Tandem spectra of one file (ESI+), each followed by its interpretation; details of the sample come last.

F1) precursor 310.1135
strong (>30%): 70.0657 [C4H8N+] 84.0812 [C5H10N+] 95.0858 [C7H11+] 274.0921 [C11H16NO7+ loss of 2 H2O] 81.0704 [C6H9+] 84.0449 [C4H6NO+] 121.0285 [C7H5O2+ loss of C4H15NO7] 67.0548 [C5H7+] 69.0705 [C5H9+] 167.0336 [C8H7O4+ loss of C3H13NO5]
medium (5-30%): 86.0969 [C5H12N+] 60.0451 [C2H6NO+] 129.1023 55.0550 [C4H7+] 83.0860 [C6H11+] 57.0706 [C4H9+] 109.1014 [C8H13+] 72.0814 [C4H10N+] 130.0500 [C5H8NO3+ loss of C6H12O6] 79.0546 [C6H7+] 197.0443 [C9H9O5+ loss of C2H11NO4] 71.0861 [C5H11+] 70.0070 105.0701 [C8H9+] 213.1234 93.0702 [C7H9+] 107.0858 [C8H11+] 91.0546 [C7H7+]
Annotation: [M+H]+ of C11H19NO9; best candidate, uncertain: N-acetylneuraminate, CC(=O)NC1C(O)CC(O)(C(=O)O)OC1C(O)C(O)CO. RT 67 s.
Structure candidates for C11H19NO9 [M+H]+, most likely first: N-acetylneuraminate, CC(=O)NC1C(O)CC(O)(C(=O)O)OC1C(O)C(O)CO (0.66); Aceneuramic acid, CC(=O)NC(C(O)CC(=O)C(=O)O)C(O)C(O)C(O)CO (0.09); not listed (0.25)

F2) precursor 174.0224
strong (>30%): 86.0063 [C3H4NS+ loss of C3H4O3] 128.0164 [C5H6NOS+ loss of CH2O2] 85.0288 [C4H5O2+ loss of C2H3NOS] 174.0218 [C6H8NO3S+ precursor]
medium (5-30%): 132.0114 [C4H6NO2S+ loss of C2H2O] 70.0657 [C4H8N+ loss of C2O3S] 154.9416 84.0812 72.0814 116.0708 90.9036 67.0548 [C5H7+ loss of CHNO3S] 56.9655 136.9312 91.0545 60.0563 58.9957 [C2H3S+ loss of C4H5NO3] 86.0969 131.9298 119.0854 84.0449 [C4H6NO+ loss of C2H2O2S]
weak (<5%): 98.0968 95.0859 81.0704 112.1122 146.0601 105.0702 109.1016
Annotation: Best ion formula, uncertain: C6H8NO3S+. This ion alone may not settle the call. RT 66 s.

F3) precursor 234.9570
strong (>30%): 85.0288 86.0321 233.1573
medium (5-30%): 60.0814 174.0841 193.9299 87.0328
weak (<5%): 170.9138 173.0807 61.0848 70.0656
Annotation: Reads as inorganic or metal-containing ion. A better scan would help confirm this. RT 66 s.

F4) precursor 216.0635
strong (>30%): 72.0813 [C4H10N+ loss of CH5O6P] 84.0812 [C5H10N+ loss of H5O6P] 70.0657 [C4H8N+ loss of CH7O6P] 95.0859 86.0968 [C5H12N+ loss of H3O6P] 56.9655 172.1331 62.0607 [C2H8NO+ loss of C3H7O5P] 81.0704 112.1124 84.9601 91.0546 84.0447 [C4H6NO+ loss of CH9O5P]
medium (5-30%): 67.0547 [C5H7+ loss of H8NO6P] 55.0550 [C4H7+ loss of CH8NO6P] 69.0704 [C5H9+ loss of H6NO6P] 121.0652 93.0701 56.0502 [C3H6N+ loss of C2H9O6P] 61.0111 105.0701 79.0548 110.0715 194.9435 86.0604 [C4H8NO+ loss of CH7O5P] 131.0863 57.0704 [C4H9+ loss of CH6NO6P] 119.0859
Annotation: [M+H]+ of C5H14NO6P; best candidate, uncertain: glycerol-3-phosphoethanolamine, NCCOP(=O)(O)OCC(O)CO. The call may need more than this one scan. RT 68 s.
Structure candidates for C5H14NO6P [M+H]+, most likely first: glycerol-3-phosphoethanolamine, NCCOP(=O)(O)OCC(O)CO (0.60); not listed (0.40)

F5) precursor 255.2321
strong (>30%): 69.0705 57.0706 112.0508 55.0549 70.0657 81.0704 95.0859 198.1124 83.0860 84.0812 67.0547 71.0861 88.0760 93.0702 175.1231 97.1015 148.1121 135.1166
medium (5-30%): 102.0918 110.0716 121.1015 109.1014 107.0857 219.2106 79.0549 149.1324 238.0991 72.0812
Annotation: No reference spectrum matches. No formula scored well. Mass differences fit 2 H2O to 219.2106. Small ions: 109.1014 C8H13+, 97.1015 C7H13+, 95.0859 C7H11+, 83.0860 C6H11+, 81.0704 C6H9+, 71.0861 C5H11+, 69.0705 C5H9+, 67.0547 C5H7+, 57.0706 C4H9+, 55.0549 C4H7+. RT 67 s.

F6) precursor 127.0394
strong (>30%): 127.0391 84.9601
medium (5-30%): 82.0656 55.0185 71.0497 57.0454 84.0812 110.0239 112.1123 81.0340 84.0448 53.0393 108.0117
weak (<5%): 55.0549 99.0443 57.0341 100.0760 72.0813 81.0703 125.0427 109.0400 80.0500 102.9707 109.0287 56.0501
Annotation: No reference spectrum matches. No formula scored well. Mass differences fit CH2O2 to 81.0340, C2H2O3 to 53.0393. Small ions: 99.0443 C5H7O2+, 81.0340 C5H5O+, 71.0497 C4H7O+, 57.0454 C2H5N2+, 57.0341 C3H5O+, 55.0549 C4H7+, 55.0185 C3H3O+, 53.0393 C4H5+. RT 66 s.

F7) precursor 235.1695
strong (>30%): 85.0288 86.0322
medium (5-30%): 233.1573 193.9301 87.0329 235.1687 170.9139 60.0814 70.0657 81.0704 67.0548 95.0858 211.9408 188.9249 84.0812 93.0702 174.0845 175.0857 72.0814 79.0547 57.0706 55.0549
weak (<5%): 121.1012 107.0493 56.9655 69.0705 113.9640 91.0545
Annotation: Best ion formula, uncertain: C15H23O2+. Some main peaks are unassigned, so the spectrum may be mixed. RT 67 s.

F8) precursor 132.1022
strong (>30%): 86.0969 [C5H12N+ loss of CH2O2]
medium (5-30%): 90.0554 [C3H8NO2+ loss of C3H6] 84.0448 [C4H6NO+ loss of C2H8O] 87.1001 69.0705 [C5H9+ loss of CH5NO2]
Annotation: Tentatively Leucine, CC(C)CC(N)C(=O)O or a related isomer (C6H13NO2, [M+H]+). RT 67 s.
Structure candidates for C6H13NO2 [M+H]+, most likely first: Leucine, CC(C)CC(N)C(=O)O (0.65); Isoleucine, CCC(C)C(N)C(=O)O (0.05); not listed (0.30)

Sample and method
Organism: Mus musculus
Acquired on: Q Exactive Plus
This injection: intestine segment position: C; time: 10 days of treatment; treatment: vehicle; health: acute Chagas disease (T. cruzi infected); material: large intestine tissue
Title: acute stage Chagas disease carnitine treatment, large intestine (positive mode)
